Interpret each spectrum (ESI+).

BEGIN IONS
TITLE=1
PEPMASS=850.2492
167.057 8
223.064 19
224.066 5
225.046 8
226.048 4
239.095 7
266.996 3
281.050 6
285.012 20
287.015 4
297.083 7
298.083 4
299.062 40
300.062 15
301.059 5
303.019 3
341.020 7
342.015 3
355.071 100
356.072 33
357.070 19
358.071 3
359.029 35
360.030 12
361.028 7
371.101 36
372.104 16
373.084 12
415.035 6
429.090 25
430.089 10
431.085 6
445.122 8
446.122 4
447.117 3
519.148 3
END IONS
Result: Likely siloxane background ion. tR 656 s.

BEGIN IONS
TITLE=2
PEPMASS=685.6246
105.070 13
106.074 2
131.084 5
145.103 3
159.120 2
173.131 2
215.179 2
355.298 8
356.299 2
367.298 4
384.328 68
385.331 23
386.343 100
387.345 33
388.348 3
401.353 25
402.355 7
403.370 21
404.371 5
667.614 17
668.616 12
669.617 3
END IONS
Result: Tentative composition C44H81N2O3+. tR 665 s.
Peaks:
  105.070 C8H9+
  384.328 C26H42NO+
  386.343 C26H44NO+
  401.353 C26H45N2O+
  403.370 C26H47N2O+
  667.614 C44H79N2O2+ (H2O lost)
Chance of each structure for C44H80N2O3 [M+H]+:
  0.26 CCCCCCCCCCCCCCCCCC(=O)NCc1cccc(CNC(=O)CCCCCCCCCCC(O)CCCCCC)c1
  0.74 other

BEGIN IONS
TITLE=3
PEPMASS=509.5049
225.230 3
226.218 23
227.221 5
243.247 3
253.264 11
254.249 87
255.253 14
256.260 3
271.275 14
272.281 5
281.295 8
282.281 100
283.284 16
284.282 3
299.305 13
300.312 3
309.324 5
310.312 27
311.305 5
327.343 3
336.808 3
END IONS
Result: Tentatively N-[2-(tetradecanoylamino)ethyl]hexadecanamide, CCCCCCCCCCCCCCCC(=O)NCCNC(=O)CCCCCCCCCCCCC or a related isomer (C32H64N2O2, [M+H]+). Class: Fatty Acyls. tR 671 s.
Peaks:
  253.264 C16H33N2+
  254.249 C16H32NO+
  271.275 C16H35N2O+
  281.295 C18H37N2+
  282.281 C18H36NO+
  310.312 C20H40NO+
Chance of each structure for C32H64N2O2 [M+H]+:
  0.50 N-[2-(tetradecanoylamino)ethyl]hexadecanamide, CCCCCCCCCCCCCCCC(=O)NCCNC(=O)CCCCCCCCCCCCC
  0.50 other

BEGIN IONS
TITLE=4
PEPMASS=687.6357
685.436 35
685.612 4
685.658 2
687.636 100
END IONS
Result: The ion is C42H84N2NaO3+. Another ion of the same compound would help confirm this. tR 681 s.

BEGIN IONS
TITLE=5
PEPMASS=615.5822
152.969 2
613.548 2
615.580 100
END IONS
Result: Tentative composition C38H76N2NaO2+. This scan alone may not settle the call. tR 712 s.

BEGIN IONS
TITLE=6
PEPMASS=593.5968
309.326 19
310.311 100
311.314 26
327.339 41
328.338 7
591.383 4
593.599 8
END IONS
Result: [M+H]+ of C38H76N2O2; probably CCCCCCCCCCCCCCCCCC(=O)NCCNC(=O)CCCCCCCCCCCCCCCCC or a near isomer. tR 718 s.
Peaks:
  310.311 C20H40NO+
  327.339 C20H43N2O+
  593.599 C38H77N2O2+ precursor
Chance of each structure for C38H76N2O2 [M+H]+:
  0.75 CCCCCCCCCCCCCCCCCC(=O)NCCNC(=O)CCCCCCCCCCCCCCCCC
  0.25 other

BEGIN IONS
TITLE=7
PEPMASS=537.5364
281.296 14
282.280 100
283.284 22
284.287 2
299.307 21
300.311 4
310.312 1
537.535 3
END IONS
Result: Tentatively N-[2-(hexadecanoylamino)ethyl]hexadecanamide, CCCCCCCCCCCCCCCC(=O)NCCNC(=O)CCCCCCCCCCCCCCC or a related isomer (C34H68N2O2, [M+H]+). Class: Fatty Acyls. tR 720 s.
Peaks:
  281.296 C18H37N2+
  282.280 C18H36NO+
  299.307 C18H39N2O+
  537.535 C34H69N2O2+ precursor
Chance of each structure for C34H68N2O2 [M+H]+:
  0.68 N-[2-(hexadecanoylamino)ethyl]hexadecanamide, CCCCCCCCCCCCCCCC(=O)NCCNC(=O)CCCCCCCCCCCCCCC
  0.32 other

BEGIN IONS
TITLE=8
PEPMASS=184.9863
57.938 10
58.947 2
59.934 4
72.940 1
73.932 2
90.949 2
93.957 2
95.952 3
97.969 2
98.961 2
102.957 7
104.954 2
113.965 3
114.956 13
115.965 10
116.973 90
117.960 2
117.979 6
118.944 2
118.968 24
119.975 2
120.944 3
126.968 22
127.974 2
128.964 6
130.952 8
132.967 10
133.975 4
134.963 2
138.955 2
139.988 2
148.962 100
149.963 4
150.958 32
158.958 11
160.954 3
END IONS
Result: Likely inorganic or metal-containing ion. tR 793 s.

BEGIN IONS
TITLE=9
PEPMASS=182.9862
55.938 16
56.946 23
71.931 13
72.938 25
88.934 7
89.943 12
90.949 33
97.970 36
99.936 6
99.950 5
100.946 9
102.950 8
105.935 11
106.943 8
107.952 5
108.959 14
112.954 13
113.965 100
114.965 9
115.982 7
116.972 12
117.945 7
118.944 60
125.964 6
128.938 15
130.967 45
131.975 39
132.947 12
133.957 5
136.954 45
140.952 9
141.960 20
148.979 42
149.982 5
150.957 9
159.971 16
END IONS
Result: Likely inorganic or metal-containing ion. tR 810 s.

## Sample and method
Source given for the study: food metagenome
MS platform: maXis
This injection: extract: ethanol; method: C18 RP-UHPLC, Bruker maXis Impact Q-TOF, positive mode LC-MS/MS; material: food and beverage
Title: Global Foodomics dataset 3500
Keywords: food
